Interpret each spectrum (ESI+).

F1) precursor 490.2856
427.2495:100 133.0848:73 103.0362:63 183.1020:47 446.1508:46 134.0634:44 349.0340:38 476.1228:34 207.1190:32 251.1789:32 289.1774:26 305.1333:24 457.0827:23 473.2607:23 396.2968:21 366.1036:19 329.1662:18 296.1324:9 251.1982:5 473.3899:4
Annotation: Ion formula probably C20H44NO12+. A better scan would help confirm this. tR 343 s.

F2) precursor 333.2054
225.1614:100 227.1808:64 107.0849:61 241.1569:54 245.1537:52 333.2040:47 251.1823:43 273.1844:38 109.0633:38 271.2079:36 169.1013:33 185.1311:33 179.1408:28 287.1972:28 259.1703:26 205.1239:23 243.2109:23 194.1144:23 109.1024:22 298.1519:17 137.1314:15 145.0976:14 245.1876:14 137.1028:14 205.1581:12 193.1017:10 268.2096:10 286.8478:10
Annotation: Ion formula probably C20H29O4+. A better scan would help confirm this. tR 406 s.

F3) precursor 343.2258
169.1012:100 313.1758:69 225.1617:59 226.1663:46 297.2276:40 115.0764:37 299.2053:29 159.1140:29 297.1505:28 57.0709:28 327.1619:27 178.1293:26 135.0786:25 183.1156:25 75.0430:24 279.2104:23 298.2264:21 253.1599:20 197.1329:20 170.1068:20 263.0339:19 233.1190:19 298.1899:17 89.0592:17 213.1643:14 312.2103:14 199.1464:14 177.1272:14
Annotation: Composition C22H31O3+; not identified further. A better scan would help confirm this. tR 345 s.

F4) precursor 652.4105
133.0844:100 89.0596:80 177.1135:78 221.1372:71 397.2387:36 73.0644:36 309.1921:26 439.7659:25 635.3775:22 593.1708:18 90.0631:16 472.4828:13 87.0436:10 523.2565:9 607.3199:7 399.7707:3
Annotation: Ion formula probably C28H62NO15+. This spectrum alone may not be enough to confirm it. tR 401 s.

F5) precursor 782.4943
184.0733:100 207.9980:23[C3H8NNaO6P+] 599.5030:21 87.0447:10[C4H7O2+] 163.1472:8[C12H19+] 71.0721:7 185.0748:6 60.0811:6[C3H10N+] 89.0595:5 86.0967:5[C5H12N+] 71.0489:5[C4H7O+] 292.8714:5 113.0950:4 439.2109:4 593.6948:4 109.1033:4 263.2362:4 603.0119:3 127.1112:3 193.1565:3 238.8737:3 137.1325:3 135.1170:2 120.9658:2
Annotation: Ion formula probably C40H74NNaO10P+. Class: Glycerophospholipids. tR 405 s.

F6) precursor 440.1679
440.1669:100[C20H22N7O5+ precursor] 290.1003:70[C11H12N7O3+] 340.1148:22[C15H14N7O3+] 311.1255:18[C15H15N6O2+] 190.0457:17[C5H8N3O5+] 255.1351:16[C13H15N6+] 87.0427:14 354.1346:13 393.1491:12 253.1198:12[C13H13N6+] 79.0532:11 173.0567:10 291.1045:10 407.1893:9 341.1692:9 285.1292:8 396.1512:8 162.0629:8 177.0413:7[C7H5N4O2+] 180.9800:7 124.0352:7 406.1617:6 195.0206:5 205.0607:5[C10H9N2O3+] 180.0275:5 367.8022:5 147.0041:5[C3H3N2O5+] 424.1763:5
Annotation: Ion formula probably C20H22N7O5+. A better scan would help confirm this. tR 347 s.
Ranked candidates for C20H23N7O6 [M+H-H2O]+: 5,10-Methylenetetrahydrofolate, Nc1nc2c(c(=O)[nH]1)N1CN(c3ccc(C(=O)NC(CCC(=O)O)C(=O)O)cc3)CC1CN2: 0.23 | other: 0.77

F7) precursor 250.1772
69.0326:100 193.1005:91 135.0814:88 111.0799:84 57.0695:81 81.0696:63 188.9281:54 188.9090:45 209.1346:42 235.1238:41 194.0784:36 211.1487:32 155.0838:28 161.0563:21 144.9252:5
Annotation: Small ions: 81.0696 C6H9+, 57.0695 C4H9+. No confident formula. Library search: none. tR 356 s.

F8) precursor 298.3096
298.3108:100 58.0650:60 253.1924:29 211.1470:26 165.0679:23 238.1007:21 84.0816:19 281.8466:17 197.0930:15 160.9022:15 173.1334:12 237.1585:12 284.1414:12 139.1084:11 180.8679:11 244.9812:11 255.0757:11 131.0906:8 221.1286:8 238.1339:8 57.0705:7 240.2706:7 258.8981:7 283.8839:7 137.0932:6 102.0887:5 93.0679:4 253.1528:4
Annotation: Composition C19H40NO+; not identified further. A better scan would help confirm this. Much of the strong signal is not assigned to this ion. tR 369 s.

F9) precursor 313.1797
159.0806:100[C11H11O+] 313.1797:55[C20H25O3+ precursor] 197.1319:33[C15H17+] 253.1944:33 95.0839:33 133.1002:32 57.0704:32[C4H9+] 147.0769:31 159.1164:30[C12H15+] 169.1022:29[C13H13+] 195.9475:25 199.1112:22[C14H15O+] 211.1448:20 93.0714:20 260.1555:19[C20H20+•] 239.1799:18[C18H23+ (loss of C2H2O3)] 185.0979:18 67.0531:17 227.1401:17 249.1610:16 183.1175:16[C14H15+] 207.1157:15 123.1167:13[C9H15+] 235.1467:12 256.1796:11 211.1156:11 217.1623:11 155.0843:10
Annotation: Ion formula probably C20H25O3+. tR 360 s.
Ranked candidates for C20H24O3 [M+H]+: trenbolone acetate, CC(=O)OC1CCC2C3CCC4=CC(=O)CCC4=C3C=CC12C: 0.21 | other: 0.79

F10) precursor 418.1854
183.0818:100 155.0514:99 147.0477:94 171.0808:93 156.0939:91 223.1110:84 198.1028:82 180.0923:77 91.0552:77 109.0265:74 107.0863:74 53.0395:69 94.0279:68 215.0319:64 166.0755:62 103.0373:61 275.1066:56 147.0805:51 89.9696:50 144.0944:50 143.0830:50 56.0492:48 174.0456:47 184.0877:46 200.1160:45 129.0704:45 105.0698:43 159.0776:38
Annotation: Small ions: 105.0698 C8H9+, 56.0492 C3H6N+. No confident formula. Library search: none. tR 365 s.

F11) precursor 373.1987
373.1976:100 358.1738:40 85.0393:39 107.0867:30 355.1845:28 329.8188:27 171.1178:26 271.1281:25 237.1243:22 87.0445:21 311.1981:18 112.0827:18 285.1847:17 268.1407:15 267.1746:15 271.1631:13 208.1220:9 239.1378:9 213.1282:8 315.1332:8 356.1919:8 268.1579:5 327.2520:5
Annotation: Ion formula probably C20H30NaO5+. A better scan would help confirm this. tR 334 s.

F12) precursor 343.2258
55.0546:100[C4H7+] 133.0647:85[C9H9O+] 169.1014:73[C13H13+] 95.0846:62[C7H11+] 147.0801:60[C10H11O+] 73.0638:50 187.1116:49[C13H15O+] 69.0707:44[C5H9+] 131.0845:43 145.0993:42 143.0844:39 195.1160:37[C15H15+] 209.1310:34 157.0992:31 128.0630:31[C10H8+•] 159.0803:30[C11H11O+] 196.1220:30 197.1305:29 109.0641:29[C7H9O+] 177.1268:29[C12H17O+] 107.0838:28 118.0726:27 131.0489:25[C9H7O+] 185.1310:24 199.1125:24[C14H15O+] 160.0828:23 105.0704:23[C8H9+] 196.0889:23[C14H12O+•]
Annotation: Composition C22H31O3+; not identified further. A better scan would help confirm this. tR 369 s.

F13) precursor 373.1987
141.0674:100 131.0872:84 55.0170:81[C3H3O+] 77.0394:73[C6H5+] 258.1311:51 182.1035:41 107.0831:28 172.9975:21 188.8567:13 181.1013:4[C14H13+]
Annotation: Ion formula probably C20H30NaO5+. A better scan would help confirm this. tR 308 s.
Ranked candidates for C20H30O5 [M+Na]+: Andrographolide, C=C1CCC2C(C)(CO)C(O)CCC2(C)C1CC=C1C(=O)OCC1O: 0.28 | other: 0.72

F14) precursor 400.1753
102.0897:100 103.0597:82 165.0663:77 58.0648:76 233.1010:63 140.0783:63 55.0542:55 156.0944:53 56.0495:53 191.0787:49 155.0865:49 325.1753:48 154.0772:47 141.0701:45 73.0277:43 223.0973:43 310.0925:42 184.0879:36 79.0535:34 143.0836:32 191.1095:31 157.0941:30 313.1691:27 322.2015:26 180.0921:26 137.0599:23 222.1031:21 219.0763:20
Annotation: Ion formula probably C22H26NO6+. A better scan would help confirm this. tR 365 s.

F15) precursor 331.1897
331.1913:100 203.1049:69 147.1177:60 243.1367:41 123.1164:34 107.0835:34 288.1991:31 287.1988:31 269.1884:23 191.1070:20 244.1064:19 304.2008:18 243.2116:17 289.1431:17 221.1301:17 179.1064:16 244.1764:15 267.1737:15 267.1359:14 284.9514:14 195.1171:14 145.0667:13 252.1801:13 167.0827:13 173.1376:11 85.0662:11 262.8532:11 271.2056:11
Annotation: Ion formula probably C20H27O4+. A better scan would help confirm this. tR 364 s.

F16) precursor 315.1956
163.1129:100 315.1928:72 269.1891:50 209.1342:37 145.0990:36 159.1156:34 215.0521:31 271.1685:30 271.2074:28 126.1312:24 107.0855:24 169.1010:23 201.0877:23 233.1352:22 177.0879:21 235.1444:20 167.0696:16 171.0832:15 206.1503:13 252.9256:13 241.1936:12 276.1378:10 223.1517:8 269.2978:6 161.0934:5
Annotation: Precursor loses CH2O2 to 269.1891. Small ions: 169.1010 C13H13+, 107.0855 C8H11+. No confident formula. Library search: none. tR 301 s.

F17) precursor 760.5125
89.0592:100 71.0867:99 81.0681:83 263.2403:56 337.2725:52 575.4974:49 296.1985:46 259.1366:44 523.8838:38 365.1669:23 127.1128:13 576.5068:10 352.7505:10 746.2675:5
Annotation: Ion C40H75NO10P+, likely [M+H]+ of C40H74NO10P; structure open. tR 346 s.

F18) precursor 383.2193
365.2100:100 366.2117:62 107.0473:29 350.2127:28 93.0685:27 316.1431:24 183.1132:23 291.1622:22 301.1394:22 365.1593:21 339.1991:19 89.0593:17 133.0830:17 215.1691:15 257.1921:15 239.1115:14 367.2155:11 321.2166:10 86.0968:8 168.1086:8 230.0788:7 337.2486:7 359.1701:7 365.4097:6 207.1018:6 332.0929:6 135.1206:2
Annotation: Ion formula probably C22H32NaO4+. tR 393 s.

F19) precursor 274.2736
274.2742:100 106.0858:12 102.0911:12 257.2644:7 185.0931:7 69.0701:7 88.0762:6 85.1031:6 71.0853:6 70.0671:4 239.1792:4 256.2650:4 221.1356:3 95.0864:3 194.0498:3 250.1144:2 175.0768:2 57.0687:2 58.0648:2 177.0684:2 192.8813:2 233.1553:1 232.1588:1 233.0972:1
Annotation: Ion C16H36NO2+, likely [M+H]+ of C16H35NO2; structure open. tR 370 s.

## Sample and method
Source: Tolypocladium inflatum
MS platform: 6545 Q-TOF LC/MS
Preparation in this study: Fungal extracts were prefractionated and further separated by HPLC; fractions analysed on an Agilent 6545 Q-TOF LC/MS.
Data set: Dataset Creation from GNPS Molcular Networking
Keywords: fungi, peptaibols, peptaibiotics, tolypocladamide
